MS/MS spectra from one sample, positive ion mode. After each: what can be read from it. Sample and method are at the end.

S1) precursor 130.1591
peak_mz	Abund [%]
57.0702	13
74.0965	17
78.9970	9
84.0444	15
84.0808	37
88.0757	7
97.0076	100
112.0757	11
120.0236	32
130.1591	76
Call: Best ion formula, uncertain: C8H20N+. Some main peaks are unassigned, so the spectrum may be mixed. Observed at 2.8 min.

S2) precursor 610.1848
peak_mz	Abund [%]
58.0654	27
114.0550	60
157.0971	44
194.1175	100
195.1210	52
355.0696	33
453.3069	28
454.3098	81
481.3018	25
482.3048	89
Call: Reads as siloxane background ion. This scan alone may not settle the call. (p = 0.93). Observed at 2.7 min.

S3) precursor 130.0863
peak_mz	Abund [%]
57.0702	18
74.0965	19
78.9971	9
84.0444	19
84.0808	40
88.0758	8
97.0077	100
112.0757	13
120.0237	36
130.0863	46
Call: Composition C6H12NO2+; not identified further. Observed at 2.9 min.

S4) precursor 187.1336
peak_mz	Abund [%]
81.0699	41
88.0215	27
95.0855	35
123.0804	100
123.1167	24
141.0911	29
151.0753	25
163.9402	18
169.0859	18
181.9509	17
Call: Best ion formula, uncertain: C10H19O3+. The call may need more than this one scan. (p = 0.66). Observed at 2.8 min.
Annotated peaks: 141.0911 C8H13O2+ loss of C2H6O; 123.1167 C9H15+ loss of CH2O2 + H2O; 123.0804 C8H11O+ loss of C2H8O2; 95.0855 C7H11+ loss of C3H8O3; 81.0699 C6H9+

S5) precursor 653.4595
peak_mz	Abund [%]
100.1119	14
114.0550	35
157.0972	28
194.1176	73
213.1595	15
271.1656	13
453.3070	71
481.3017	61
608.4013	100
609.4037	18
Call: Best ion formula, uncertain: C33H61N6O7+. (p = 0.55). Observed at 2.7 min.
Annotated peaks: 608.4013 C31H54N5O7+ loss of C2H7N; 481.3017 C24H41N4O6+; 453.3070 C23H41N4O5+; 271.1656 C13H23N2O4+; 213.1595 C11H21N2O2+; 194.1176 C11H16NO2+; 157.0972 C7H13N2O2+; 114.0550 C5H8NO2+; 100.1119 C6H14N+

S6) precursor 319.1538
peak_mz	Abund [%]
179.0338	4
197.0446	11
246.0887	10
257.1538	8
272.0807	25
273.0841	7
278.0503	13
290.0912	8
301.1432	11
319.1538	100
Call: Best ion formula, uncertain: C18H23O5+. Observed at 2.9 min.

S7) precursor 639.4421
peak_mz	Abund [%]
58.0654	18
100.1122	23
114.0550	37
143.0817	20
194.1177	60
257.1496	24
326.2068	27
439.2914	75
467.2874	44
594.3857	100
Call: Tentatively Homodestcardin, CCC(C)C1NC(=O)C2C(C)CCN2C(=O)C(CC(C)C)OC(=O)CCNC(=O)C(C)N(C)C(=O)C(C(C)CC)N(C)C1=O or a related isomer (C32H55N5O7, [M+NH4]+). (p = 0.50). Observed at 3.1 min.
Annotated peaks: 594.3857 C30H52N5O7+ loss of C2H7N; 467.2874 C23H39N4O6+; 439.2914 C22H39N4O5+; 326.2068 C16H28N3O4+; 257.1496 C12H21N2O4+; 194.1177 C11H16NO2+; 143.0817 C6H11N2O2+; 114.0550 C5H8NO2+; 100.1122 C6H14N+; 58.0654 C3H8N+

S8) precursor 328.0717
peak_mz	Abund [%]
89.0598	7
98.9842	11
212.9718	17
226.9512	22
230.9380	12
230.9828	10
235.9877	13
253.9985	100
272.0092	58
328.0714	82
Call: Reads as iron adduct ion (FeC12H20N2O5+). (p = 0.50). Observed at 3.0 min.

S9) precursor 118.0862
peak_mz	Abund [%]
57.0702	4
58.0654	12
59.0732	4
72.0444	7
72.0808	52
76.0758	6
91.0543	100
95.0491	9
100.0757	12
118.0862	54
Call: Composition C5H12NO2+; not identified further. Observed at 3.1 min.

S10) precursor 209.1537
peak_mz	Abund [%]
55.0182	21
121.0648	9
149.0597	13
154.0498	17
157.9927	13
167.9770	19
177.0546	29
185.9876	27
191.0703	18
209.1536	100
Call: Likely formula C13H20O2 ([M+H]+, ion C13H21O2+). Observed at 2.8 min.

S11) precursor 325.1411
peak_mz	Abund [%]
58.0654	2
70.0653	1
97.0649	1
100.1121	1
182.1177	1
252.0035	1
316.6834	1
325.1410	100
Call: Small ions: 100.1121 C6H14N+, 97.0649 C6H9O+, 70.0653 C4H8N+, 58.0654 C3H8N+. Possible markers: 70.0653 (proline immonium). Observed at 3.2 min.

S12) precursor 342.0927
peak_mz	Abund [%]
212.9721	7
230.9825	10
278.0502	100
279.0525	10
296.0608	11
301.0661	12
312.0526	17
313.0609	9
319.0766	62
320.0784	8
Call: Reads as metal adduct ion. (p = 0.53). Observed at 2.8 min.

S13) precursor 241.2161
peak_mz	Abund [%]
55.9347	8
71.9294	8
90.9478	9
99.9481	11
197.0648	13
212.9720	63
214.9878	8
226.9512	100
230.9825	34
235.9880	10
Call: Best ion formula, uncertain: C15H29O2+. Some main peaks are unassigned, so the spectrum may be mixed. Observed at 3.1 min.

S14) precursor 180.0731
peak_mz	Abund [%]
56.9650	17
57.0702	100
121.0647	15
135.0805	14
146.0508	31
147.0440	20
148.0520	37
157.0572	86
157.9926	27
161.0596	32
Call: Small ions: 57.0702 C4H9+. Observed at 2.8 min.

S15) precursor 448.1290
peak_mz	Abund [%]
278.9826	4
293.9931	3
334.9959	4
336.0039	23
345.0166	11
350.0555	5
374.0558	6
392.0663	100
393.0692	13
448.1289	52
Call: Reads as metal adduct ion. (p = 0.50). Observed at 2.9 min.

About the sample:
Acquired on: Q Exactive
Preparation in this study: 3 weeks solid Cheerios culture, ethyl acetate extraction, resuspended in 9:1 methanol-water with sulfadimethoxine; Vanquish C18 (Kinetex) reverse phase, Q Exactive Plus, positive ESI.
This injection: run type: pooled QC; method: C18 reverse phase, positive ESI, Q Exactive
Study: Chemical and Genetic Fungal Diversity
Tags: LCMS, ALTERNARIA
MassIVE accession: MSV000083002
